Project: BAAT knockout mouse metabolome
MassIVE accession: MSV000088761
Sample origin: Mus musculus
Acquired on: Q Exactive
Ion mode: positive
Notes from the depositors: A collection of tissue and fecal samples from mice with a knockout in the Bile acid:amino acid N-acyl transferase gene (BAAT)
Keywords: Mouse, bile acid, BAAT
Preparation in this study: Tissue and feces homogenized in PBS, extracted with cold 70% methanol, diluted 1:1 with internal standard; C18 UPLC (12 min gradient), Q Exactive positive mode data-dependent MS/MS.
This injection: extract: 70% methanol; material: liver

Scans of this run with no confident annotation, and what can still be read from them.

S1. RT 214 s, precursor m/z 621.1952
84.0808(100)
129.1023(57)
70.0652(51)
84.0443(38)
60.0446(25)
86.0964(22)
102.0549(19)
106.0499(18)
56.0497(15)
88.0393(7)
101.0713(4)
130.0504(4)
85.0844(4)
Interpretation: Low-mass fragments fit 84.0808 C5H10N+, 84.0443 C4H6NO+, 70.0652 C4H8N+. Possible markers: 84.0808 (lysine or pipecolate immonium), 84.0443 (glutamate or glutamine fragment), 70.0652 (proline immonium).

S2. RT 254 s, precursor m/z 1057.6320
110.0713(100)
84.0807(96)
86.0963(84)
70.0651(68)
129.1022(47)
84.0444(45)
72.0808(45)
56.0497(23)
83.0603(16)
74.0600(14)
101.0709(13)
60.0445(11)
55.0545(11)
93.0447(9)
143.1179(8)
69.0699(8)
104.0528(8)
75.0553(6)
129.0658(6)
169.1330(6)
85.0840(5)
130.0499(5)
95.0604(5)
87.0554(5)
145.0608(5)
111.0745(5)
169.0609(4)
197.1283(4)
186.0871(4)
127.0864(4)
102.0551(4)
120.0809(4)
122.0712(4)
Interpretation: Low-mass fragments fit 110.0713 C5H8N3+, 86.0963 C5H12N+, 84.0807 C5H10N+. Possible markers: 110.0713 (histidine immonium), 86.0963 (leucine or isoleucine immonium), 84.0807 (lysine or pipecolate immonium).

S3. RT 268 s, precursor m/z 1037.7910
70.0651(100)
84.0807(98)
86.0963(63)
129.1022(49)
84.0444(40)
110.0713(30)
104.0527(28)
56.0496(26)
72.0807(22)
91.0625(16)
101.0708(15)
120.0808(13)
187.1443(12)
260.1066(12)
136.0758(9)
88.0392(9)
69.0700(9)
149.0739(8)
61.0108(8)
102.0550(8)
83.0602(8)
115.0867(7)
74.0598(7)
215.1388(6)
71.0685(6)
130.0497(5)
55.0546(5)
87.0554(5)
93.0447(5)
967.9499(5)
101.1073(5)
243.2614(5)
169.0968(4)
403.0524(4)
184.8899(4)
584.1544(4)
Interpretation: Low-mass fragments fit 86.0963 C5H12N+, 84.0807 C5H10N+, 70.0651 C4H8N+. Possible markers: 86.0963 (leucine or isoleucine immonium), 84.0807 (lysine or pipecolate immonium), 70.0651 (proline immonium).

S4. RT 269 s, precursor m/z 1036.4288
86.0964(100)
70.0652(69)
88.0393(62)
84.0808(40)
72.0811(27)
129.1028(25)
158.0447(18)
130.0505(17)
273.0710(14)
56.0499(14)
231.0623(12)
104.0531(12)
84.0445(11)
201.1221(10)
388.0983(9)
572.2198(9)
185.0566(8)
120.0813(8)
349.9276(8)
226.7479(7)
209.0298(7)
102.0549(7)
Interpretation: Low-mass fragments fit 88.0393 C3H6NO2+, 86.0964 C5H12N+, 70.0652 C4H8N+. Possible markers: 86.0964 (leucine or isoleucine immonium), 70.0652 (proline immonium).

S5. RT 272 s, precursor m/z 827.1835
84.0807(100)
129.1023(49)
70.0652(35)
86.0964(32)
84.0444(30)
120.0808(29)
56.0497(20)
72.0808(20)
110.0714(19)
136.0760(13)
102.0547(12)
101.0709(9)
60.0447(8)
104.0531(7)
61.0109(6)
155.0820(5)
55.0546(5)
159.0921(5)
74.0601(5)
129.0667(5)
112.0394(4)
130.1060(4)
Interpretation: Low-mass fragments fit 86.0964 C5H12N+, 84.0807 C5H10N+, 70.0652 C4H8N+. Possible markers: 86.0964 (leucine or isoleucine immonium), 84.0807 (lysine or pipecolate immonium), 70.0652 (proline immonium).

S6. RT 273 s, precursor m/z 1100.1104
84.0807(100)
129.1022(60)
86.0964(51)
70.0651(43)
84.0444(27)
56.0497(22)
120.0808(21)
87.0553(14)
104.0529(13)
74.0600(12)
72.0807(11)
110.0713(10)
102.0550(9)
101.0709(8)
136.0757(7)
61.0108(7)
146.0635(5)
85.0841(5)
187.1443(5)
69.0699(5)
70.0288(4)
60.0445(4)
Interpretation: Low-mass fragments fit 86.0964 C5H12N+, 84.0807 C5H10N+, 70.0651 C4H8N+. Possible markers: 86.0964 (leucine or isoleucine immonium), 84.0807 (lysine or pipecolate immonium), 70.0651 (proline immonium).

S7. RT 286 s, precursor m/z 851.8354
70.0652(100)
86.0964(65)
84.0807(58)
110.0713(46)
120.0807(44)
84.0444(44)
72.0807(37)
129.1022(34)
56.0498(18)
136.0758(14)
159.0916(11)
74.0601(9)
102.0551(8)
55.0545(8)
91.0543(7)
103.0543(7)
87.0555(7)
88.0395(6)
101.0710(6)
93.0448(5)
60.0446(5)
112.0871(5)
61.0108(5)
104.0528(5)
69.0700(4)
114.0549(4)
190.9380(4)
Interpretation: Low-mass fragments fit 86.0964 C5H12N+, 84.0807 C5H10N+, 70.0652 C4H8N+. Possible markers: 86.0964 (leucine or isoleucine immonium), 84.0807 (lysine or pipecolate immonium), 70.0652 (proline immonium).

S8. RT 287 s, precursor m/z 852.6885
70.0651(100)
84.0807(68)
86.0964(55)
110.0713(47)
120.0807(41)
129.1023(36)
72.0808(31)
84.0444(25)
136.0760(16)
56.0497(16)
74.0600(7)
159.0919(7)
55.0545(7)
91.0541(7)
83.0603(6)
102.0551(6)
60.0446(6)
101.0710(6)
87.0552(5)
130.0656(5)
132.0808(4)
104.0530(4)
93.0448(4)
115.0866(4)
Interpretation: Low-mass fragments fit 86.0964 C5H12N+, 84.0807 C5H10N+, 70.0651 C4H8N+. Possible markers: 86.0964 (leucine or isoleucine immonium), 84.0807 (lysine or pipecolate immonium), 70.0651 (proline immonium).

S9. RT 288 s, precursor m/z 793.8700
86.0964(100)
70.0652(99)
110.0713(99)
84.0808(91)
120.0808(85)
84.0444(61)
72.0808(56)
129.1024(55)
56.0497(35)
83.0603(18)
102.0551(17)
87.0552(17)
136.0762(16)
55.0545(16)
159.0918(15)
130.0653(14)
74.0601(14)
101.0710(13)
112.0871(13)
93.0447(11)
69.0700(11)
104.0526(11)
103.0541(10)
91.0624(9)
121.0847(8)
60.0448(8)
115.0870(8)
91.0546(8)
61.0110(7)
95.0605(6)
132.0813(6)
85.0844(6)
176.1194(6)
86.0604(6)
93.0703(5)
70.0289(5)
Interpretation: Low-mass fragments fit 110.0713 C5H8N3+, 86.0964 C5H12N+, 70.0652 C4H8N+. Possible markers: 110.0713 (histidine immonium), 86.0964 (leucine or isoleucine immonium), 70.0652 (proline immonium).

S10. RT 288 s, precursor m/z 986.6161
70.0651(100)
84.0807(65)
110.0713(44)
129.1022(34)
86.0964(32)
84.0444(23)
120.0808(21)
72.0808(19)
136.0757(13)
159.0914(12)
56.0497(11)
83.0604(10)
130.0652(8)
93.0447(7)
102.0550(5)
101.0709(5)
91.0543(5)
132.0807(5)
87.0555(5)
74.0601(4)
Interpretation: Low-mass fragments fit 110.0713 C5H8N3+, 84.0807 C5H10N+, 70.0651 C4H8N+. Possible markers: 110.0713 (histidine immonium), 84.0807 (lysine or pipecolate immonium), 70.0651 (proline immonium).

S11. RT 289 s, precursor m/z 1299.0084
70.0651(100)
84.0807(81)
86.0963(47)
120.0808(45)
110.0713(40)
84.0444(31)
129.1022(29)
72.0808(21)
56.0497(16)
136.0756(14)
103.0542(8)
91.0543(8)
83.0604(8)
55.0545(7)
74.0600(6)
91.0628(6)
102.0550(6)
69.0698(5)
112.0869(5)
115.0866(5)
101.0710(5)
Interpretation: Low-mass fragments fit 86.0963 C5H12N+, 84.0807 C5H10N+, 70.0651 C4H8N+. Possible markers: 86.0963 (leucine or isoleucine immonium), 84.0807 (lysine or pipecolate immonium), 70.0651 (proline immonium).

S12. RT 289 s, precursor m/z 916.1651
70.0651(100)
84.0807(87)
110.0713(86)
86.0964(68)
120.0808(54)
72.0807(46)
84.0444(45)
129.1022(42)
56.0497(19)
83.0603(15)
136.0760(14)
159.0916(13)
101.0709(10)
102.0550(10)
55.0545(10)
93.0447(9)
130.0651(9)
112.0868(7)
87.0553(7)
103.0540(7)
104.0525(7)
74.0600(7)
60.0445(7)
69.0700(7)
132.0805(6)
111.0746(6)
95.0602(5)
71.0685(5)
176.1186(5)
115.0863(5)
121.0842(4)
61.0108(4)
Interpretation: Low-mass fragments fit 110.0713 C5H8N3+, 84.0807 C5H10N+, 70.0651 C4H8N+. Possible markers: 110.0713 (histidine immonium), 84.0807 (lysine or pipecolate immonium), 70.0651 (proline immonium).

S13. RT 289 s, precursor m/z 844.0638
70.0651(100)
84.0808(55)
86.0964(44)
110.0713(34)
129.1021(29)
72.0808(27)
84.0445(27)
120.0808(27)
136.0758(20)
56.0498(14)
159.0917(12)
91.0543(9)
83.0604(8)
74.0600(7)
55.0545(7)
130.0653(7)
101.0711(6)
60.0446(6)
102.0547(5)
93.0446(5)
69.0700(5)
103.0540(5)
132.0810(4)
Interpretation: Low-mass fragments fit 86.0964 C5H12N+, 84.0808 C5H10N+, 70.0651 C4H8N+. Possible markers: 86.0964 (leucine or isoleucine immonium), 84.0808 (lysine or pipecolate immonium), 70.0651 (proline immonium).

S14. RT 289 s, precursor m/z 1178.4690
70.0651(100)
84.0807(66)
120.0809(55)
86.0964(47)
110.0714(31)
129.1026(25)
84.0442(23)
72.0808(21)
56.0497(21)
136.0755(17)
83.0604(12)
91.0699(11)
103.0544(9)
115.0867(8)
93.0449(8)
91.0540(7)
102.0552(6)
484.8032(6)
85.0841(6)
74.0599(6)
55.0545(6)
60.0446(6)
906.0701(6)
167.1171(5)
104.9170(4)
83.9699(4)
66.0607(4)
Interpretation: Low-mass fragments fit 86.0964 C5H12N+, 84.0807 C5H10N+, 70.0651 C4H8N+. Possible markers: 86.0964 (leucine or isoleucine immonium), 84.0807 (lysine or pipecolate immonium), 70.0651 (proline immonium).

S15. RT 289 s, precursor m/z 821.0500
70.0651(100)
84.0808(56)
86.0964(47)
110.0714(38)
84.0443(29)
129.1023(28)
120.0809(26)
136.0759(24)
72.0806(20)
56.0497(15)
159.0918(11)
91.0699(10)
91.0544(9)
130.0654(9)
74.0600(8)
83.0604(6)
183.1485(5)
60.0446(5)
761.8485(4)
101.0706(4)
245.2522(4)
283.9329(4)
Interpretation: Low-mass fragments fit 86.0964 C5H12N+, 84.0808 C5H10N+, 70.0651 C4H8N+. Possible markers: 86.0964 (leucine or isoleucine immonium), 84.0808 (lysine or pipecolate immonium), 70.0651 (proline immonium).

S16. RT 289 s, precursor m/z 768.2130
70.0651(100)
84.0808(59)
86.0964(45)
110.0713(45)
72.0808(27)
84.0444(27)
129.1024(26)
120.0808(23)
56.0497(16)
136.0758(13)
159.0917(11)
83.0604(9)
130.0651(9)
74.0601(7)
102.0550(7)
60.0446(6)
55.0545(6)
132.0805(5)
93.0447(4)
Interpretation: Low-mass fragments fit 86.0964 C5H12N+, 84.0808 C5H10N+, 70.0651 C4H8N+. Possible markers: 86.0964 (leucine or isoleucine immonium), 84.0808 (lysine or pipecolate immonium), 70.0651 (proline immonium).
